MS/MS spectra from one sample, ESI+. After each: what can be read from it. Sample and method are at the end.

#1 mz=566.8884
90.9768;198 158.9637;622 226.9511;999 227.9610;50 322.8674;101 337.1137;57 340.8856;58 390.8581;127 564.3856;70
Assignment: Reads as inorganic or metal-containing ion. It comes off at 560 s.

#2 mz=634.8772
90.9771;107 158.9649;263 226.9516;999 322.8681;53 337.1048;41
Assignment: Reads as inorganic or metal-containing ion. It comes off at 577 s.

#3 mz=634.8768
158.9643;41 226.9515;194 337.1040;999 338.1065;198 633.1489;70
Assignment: Reads as inorganic or metal-containing ion. This scan alone may not settle the call. It comes off at 547 s.

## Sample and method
Organism: Homo sapiens
MS platform: impact
Preparation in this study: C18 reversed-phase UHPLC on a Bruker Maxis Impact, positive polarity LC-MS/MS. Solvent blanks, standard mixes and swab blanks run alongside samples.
Clinical group: non-type 1 diabetes
Material: Urine
Method: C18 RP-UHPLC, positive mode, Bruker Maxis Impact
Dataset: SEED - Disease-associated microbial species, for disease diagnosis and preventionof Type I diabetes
